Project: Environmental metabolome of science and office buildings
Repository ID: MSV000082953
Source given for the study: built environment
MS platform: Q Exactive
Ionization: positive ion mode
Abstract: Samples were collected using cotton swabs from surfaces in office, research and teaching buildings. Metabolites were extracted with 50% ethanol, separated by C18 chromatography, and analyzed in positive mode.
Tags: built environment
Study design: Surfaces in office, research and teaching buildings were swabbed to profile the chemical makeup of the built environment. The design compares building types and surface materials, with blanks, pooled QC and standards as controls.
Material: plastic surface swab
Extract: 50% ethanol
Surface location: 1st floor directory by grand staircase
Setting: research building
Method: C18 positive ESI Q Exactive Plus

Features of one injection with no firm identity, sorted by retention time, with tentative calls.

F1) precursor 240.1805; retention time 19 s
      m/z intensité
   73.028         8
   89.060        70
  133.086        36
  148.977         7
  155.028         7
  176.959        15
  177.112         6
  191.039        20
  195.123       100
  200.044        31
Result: [M+NH4]+ of C10H22O5; best candidate, uncertain: 3,6,9,12-Tetraoxatetradecan-1-ol, CCOCCOCCOCCOCCO. Class: Organooxygen compounds. Estimated probability 0.69.
Candidates for C10H22O5 [M+NH4]+, with the chance of each: 0.69 3,6,9,12-Tetraoxatetradecan-1-ol, CCOCCOCCOCCOCCO; 0.31 none of these
Assigned peaks: 73.028 C3H5O2+; 89.060 C4H9O2+; 177.112 C8H17O4+ (loss of C2H9NO); 195.123 C8H19O5+ (loss of C2H7N)

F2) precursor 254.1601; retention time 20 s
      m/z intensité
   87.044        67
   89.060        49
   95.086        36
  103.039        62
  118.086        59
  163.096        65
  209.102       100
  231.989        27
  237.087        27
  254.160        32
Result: Tentative composition C10H24NO6+. A better scan would help confirm this. Estimated probability 0.78.
Assigned peaks: 87.044 C4H7O2+; 89.060 C4H9O2+; 95.086 C7H11+; 103.039 C4H7O3+; 118.086 C5H12NO2+; 163.096 C7H15O4+ (loss of C3H9NO2); 209.102 C8H17O6+ (loss of C2H7N); 254.160 C10H24NO6+ precursor

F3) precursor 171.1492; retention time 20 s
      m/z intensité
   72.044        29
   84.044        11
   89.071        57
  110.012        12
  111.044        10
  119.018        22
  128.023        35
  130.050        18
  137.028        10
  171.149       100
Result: C9H19N2O+; most likely C9H18N2O as [M+H]+. No structure assigned.

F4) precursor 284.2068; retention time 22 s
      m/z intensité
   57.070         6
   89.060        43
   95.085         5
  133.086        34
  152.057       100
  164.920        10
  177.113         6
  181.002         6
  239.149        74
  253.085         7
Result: Tentative composition C12H30NO6+. Estimated probability 0.58.
Candidates for C12H26O6 [M+NH4]+, with the chance of each: 0.26 3,6,9,12,15-Pentaoxaheptadecan-1-ol, CCOCCOCCOCCOCCOCCO; 0.74 none of these
Assigned peaks: 57.070 C4H9+; 89.060 C4H9O2+; 95.085 C7H11+; 133.086 C6H13O3+; 239.149 C10H23O6+ (loss of C2H7N)

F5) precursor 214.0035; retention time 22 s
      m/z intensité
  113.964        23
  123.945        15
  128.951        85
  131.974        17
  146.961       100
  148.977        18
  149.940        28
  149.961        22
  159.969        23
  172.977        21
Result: Reads as inorganic or metal-containing ion. Estimated probability 0.80.

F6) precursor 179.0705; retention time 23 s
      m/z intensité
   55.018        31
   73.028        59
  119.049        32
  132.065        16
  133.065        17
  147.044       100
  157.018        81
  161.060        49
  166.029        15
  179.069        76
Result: C10H11O3+; most likely C10H10O3 as [M+H]+. No structure assigned. Estimated probability 0.81.
Candidates for C10H10O3 [M+H]+, with the chance of each: 0.15 Methyl 4-hydroxycinnamate, COC(=O)C=Cc1ccc(O)cc1; 0.14 Coniferyl aldehyde, COc1cc(C=CC=O)ccc1O; 0.03 3-(3-hydroxy-4-methoxyphenyl)prop-2-enal, COc1ccc(C=CC=O)cc1O; 0.68 none of these
Assigned peaks: 55.018 C3H3O+; 73.028 C3H5O2+; 119.049 C8H7O+ (loss of C2H4O2); 133.065 C9H9O+ (loss of CH2O2); 147.044 C9H7O2+ (loss of CH4O); 161.060 C10H9O2+ (loss of H2O); 179.069 C10H11O3+ precursor

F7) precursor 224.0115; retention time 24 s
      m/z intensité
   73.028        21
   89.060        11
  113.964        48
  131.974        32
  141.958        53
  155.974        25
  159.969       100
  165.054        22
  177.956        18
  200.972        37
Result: Probably not a sample metabolite as such: iron adduct ion, FeC7H10N3O2+. Estimated probability 0.86.

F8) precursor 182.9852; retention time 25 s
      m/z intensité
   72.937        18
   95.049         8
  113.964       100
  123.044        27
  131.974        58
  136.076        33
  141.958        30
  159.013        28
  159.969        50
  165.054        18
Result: Probably not a sample metabolite as such: iron adduct ion, FeC5H7N2O2+. Estimated probability 0.77.

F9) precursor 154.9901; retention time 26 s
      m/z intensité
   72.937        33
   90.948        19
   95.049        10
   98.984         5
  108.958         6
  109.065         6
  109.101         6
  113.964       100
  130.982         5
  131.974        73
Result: Reads as inorganic or metal-containing ion. Estimated probability 0.80.

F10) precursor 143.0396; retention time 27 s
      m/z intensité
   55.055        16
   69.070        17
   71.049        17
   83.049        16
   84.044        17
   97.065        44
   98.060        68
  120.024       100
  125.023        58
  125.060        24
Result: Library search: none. No formula scored well. Low-mass fragments fit 98.060 C5H8NO+, 97.065 C6H9O+, 84.044 C4H6NO+, 83.049 C5H7O+, 71.049 C4H7O+, 69.070 C5H9+. Often a marker: 84.044 (glutamate or glutamine fragment); isomers are possible.

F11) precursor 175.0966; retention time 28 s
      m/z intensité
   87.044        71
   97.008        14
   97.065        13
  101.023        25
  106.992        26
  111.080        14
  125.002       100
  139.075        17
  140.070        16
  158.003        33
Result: C8H15O4+; most likely C8H14O4 as [M+H]+. No structure assigned. Much of the strong signal is not assigned to this ion.

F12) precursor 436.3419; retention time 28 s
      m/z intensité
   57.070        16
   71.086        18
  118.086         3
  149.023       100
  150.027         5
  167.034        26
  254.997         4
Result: C26H46NO4+; most likely C26H42O4 as [M+NH4]+. No structure assigned. Class: Benzene and substituted derivatives. Estimated probability 0.91.
Candidates for C26H42O4 [M+NH4]+, with the chance of each: 0.11 Dinonyl phthalate, CCCCCCCCCOC(=O)c1ccccc1C(=O)OCCCCCCCCC; 0.05 Octyl decyl phthalate, CCCCCCCCCCOC(=O)c1ccccc1C(=O)OCCCCCCCC; 0.04 1-O-heptyl 2-O-undecyl benzene-1,2-dicarboxylate, CCCCCCCCCCCOC(=O)c1ccccc1C(=O)OCCCCCCC; 0.03 bis(2-ethylheptyl) benzene-1,2-dicarboxylate, CCCCCC(CC)COC(=O)c1ccccc1C(=O)OCC(CC)CCCCC; 0.77 none of these
Assigned peaks: 57.070 C4H9+; 71.086 C5H11+; 149.023 C8H5O3+; 167.034 C8H7O4+

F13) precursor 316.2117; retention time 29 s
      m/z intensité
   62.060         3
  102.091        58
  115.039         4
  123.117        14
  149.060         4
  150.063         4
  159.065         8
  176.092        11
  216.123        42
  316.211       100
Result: [M+H]+ of C16H29NO5; best candidate, uncertain: COC(=O)CCC(=O)OCCN1C(C)(C)CC(O)CC1(C)C. Class: Fatty Acyls. Estimated probability 0.62.
Candidates for C16H29NO5 [M+H]+, with the chance of each: 0.62 COC(=O)CCC(=O)OCCN1C(C)(C)CC(O)CC1(C)C; 0.07 C=C(CC(=O)OC)OOCCN1C(C)(C)CC(O)CC1(C)C; 0.05 COC(=O)CCC(=O)OCCN1C(C)(C)CCC(O)C1(C)C; 0.26 none of these
Assigned peaks: 62.060 C2H8NO+; 102.091 C5H12NO+; 115.039 C5H7O3+; 123.117 C9H15+; 149.060 C9H9O2+; 159.065 C7H11O4+; 176.092 C7H14NO4+; 216.123 C10H18NO4+; 316.211 C16H30NO5+ precursor

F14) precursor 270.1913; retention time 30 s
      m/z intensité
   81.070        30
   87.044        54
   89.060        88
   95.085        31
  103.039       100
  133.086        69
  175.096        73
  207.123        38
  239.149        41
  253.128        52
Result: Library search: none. No formula scored well. Neutral losses: CH5N to 239.149.

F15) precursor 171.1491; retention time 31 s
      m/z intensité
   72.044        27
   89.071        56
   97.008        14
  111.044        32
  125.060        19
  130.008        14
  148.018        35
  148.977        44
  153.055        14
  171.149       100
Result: Ion formula C9H19N2O+; adduct and structure open. A better scan would help confirm this.

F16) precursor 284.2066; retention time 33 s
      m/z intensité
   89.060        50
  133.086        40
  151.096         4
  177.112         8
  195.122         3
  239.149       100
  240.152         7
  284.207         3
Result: [M+NH4]+ of C12H26O6; best candidate, uncertain: 3,6,9,12,15-Pentaoxaheptadecan-1-ol, CCOCCOCCOCCOCCOCCO. Class: Organooxygen compounds. Estimated probability 0.55.
Candidates for C12H26O6 [M+NH4]+, with the chance of each: 0.55 3,6,9,12,15-Pentaoxaheptadecan-1-ol, CCOCCOCCOCCOCCOCCO; 0.45 none of these
Assigned peaks: 89.060 C4H9O2+; 133.086 C6H13O3+; 239.149 C10H23O6+ (loss of C2H7N); 284.207 C12H30NO6+ precursor

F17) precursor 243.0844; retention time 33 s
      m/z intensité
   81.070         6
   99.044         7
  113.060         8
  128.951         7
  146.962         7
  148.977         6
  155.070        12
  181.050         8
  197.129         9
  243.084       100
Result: Tentative composition C9H16NaO6+. Another ion of the same compound would help confirm this. Estimated probability 0.63.
Assigned peaks: 81.070 C6H9+; 99.044 C5H7O2+; 113.060 C6H9O2+; 155.070 C8H11O3+ (loss of CH5NaO3); 243.084 C9H16NaO6+ precursor

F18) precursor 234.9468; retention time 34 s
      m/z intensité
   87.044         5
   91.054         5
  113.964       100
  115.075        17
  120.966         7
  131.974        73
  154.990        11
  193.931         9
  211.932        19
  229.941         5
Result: Probably not a sample metabolite as such: iron adduct ion, FeC4H7N2O4S+. Estimated probability 0.63.

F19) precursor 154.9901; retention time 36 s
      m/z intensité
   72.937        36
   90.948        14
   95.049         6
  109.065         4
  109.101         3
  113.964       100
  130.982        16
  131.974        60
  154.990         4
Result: Reads as inorganic or metal-containing ion. Estimated probability 0.80.

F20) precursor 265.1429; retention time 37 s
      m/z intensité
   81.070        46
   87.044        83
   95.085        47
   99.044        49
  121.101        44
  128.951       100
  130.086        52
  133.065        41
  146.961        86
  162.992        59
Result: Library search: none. No formula scored well. Low-mass fragments fit 130.086 C6H12NO2+, 121.101 C9H13+, 99.044 C5H7O2+, 95.085 C7H11+, 87.044 C4H7O2+, 81.070 C6H9+.

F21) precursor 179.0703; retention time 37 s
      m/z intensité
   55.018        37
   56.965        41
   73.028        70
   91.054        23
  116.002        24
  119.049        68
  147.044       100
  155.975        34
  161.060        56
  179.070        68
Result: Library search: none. No formula scored well. Neutral losses: H2O to 161.060, CH4O to 147.044, C2H4O2 to 119.049. Low-mass fragments fit 91.054 C7H7+, 73.028 C3H5O2+, 55.018 C3H3O+. Often a marker: 91.054 (benzyl or tropylium); isomers are possible.

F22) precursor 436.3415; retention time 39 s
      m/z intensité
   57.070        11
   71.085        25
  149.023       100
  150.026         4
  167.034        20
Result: C26H46NO4+; most likely C26H42O4 as [M+NH4]+. No structure assigned. Class: Benzene and substituted derivatives. Estimated probability 0.92.
Candidates for C26H42O4 [M+NH4]+, with the chance of each: 0.11 Dinonyl phthalate, CCCCCCCCCOC(=O)c1ccccc1C(=O)OCCCCCCCCC; 0.05 Octyl decyl phthalate, CCCCCCCCCCOC(=O)c1ccccc1C(=O)OCCCCCCCC; 0.04 1-O-heptyl 2-O-undecyl benzene-1,2-dicarboxylate, CCCCCCCCCCCOC(=O)c1ccccc1C(=O)OCCCCCCC; 0.03 bis(2-ethylheptyl) benzene-1,2-dicarboxylate, CCCCCC(CC)COC(=O)c1ccccc1C(=O)OCC(CC)CCCCC; 0.77 none of these
Assigned peaks: 57.070 C4H9+; 71.085 C5H11+; 149.023 C8H5O3+; 167.034 C8H7O4+

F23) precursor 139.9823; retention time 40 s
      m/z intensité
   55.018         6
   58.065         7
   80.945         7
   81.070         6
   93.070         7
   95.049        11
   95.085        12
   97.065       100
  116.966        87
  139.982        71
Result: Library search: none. No formula scored well.

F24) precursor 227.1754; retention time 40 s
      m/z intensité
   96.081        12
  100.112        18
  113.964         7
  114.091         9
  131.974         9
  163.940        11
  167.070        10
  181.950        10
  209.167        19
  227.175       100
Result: Tentative composition C12H23N2O2+.

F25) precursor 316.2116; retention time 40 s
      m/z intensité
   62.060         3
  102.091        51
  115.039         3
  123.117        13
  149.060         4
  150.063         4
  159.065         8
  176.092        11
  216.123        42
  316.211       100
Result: [M+H]+ of C16H29NO5; best candidate, uncertain: COC(=O)CCC(=O)OCCN1C(C)(C)CC(O)CC1(C)C. Class: Fatty Acyls. Estimated probability 0.61.
Candidates for C16H29NO5 [M+H]+, with the chance of each: 0.61 COC(=O)CCC(=O)OCCN1C(C)(C)CC(O)CC1(C)C; 0.07 C=C(CC(=O)OC)OOCCN1C(C)(C)CC(O)CC1(C)C; 0.05 COC(=O)CCC(=O)OCCN1C(C)(C)CCC(O)C1(C)C; 0.27 none of these
Assigned peaks: 62.060 C2H8NO+; 102.091 C5H12NO+; 115.039 C5H7O3+; 123.117 C9H15+; 149.060 C9H9O2+; 159.065 C7H11O4+; 176.092 C7H14NO4+; 216.123 C10H18NO4+; 316.211 C16H30NO5+ precursor

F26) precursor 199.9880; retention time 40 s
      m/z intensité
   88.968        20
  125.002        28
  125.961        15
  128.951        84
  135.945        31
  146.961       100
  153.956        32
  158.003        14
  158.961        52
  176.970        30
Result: Probably not a sample metabolite as such: iron adduct ion, FeC5H8N2O3+. Estimated probability 0.94.

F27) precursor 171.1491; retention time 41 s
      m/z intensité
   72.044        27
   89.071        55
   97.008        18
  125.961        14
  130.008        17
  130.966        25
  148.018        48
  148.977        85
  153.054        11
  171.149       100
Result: Ion formula C9H19N2O+; adduct and structure open. A better scan would help confirm this. Much of the strong signal is not assigned to this ion.

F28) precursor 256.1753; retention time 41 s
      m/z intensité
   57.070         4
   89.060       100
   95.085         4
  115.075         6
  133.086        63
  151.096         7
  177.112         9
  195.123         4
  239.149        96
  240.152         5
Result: [M+NH4]+ of C10H22O6; best candidate, uncertain: pentaethylene glycol, OCCOCCOCCOCCOCCO. Estimated probability 0.63.
Candidates for C10H22O6 [M+NH4]+, with the chance of each: 0.63 pentaethylene glycol, OCCOCCOCCOCCOCCO; 0.37 none of these
Assigned peaks: 57.070 C4H9+; 89.060 C4H9O2+; 95.085 C7H11+; 115.075 C6H11O2+; 133.086 C6H13O3+; 151.096 C6H15O4+; 177.112 C8H17O4+ (loss of C2H9NO2); 195.123 C8H19O5+ (loss of C2H7NO); 239.149 C10H23O6+ (loss of NH3)

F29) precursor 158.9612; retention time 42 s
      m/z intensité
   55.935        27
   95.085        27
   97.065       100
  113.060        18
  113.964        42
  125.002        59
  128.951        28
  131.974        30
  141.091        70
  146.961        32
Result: Probably not a sample metabolite as such: iron adduct ion, FeC3H5NO3+. Estimated probability 0.97.

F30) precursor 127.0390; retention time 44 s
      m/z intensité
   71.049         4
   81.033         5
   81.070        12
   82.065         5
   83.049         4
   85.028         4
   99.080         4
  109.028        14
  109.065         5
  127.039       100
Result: Ion formula C6H7O3+; adduct and structure open.

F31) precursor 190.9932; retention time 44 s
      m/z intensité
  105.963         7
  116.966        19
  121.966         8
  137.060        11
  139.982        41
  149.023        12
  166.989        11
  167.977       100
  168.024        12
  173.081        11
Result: Reads as inorganic or metal-containing ion. Estimated probability 0.80.

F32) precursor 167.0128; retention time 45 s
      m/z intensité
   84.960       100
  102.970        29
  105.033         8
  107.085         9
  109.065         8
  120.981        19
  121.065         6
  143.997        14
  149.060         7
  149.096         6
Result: Reads as inorganic or metal-containing ion. Estimated probability 0.80.

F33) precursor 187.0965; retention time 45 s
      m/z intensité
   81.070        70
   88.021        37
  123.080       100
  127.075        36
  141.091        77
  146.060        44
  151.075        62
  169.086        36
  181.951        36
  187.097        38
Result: C9H15O4+; most likely C9H14O4 as [M+H]+. No structure assigned. Estimated probability 0.90.
Assigned peaks: 81.070 C6H9+; 123.080 C8H11O+ (loss of CH2O2 + H2O); 127.075 C7H11O2+ (loss of C2H4O2); 141.091 C8H13O2+ (loss of CH2O2); 151.075 C9H11O2+ (loss of 2 H2O); 169.086 C9H13O3+ (loss of H2O); 187.097 C9H15O4+ precursor

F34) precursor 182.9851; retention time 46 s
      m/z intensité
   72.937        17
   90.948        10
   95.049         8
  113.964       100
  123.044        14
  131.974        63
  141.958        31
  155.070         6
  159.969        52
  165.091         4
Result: Reads as inorganic or metal-containing ion. Estimated probability 0.80.
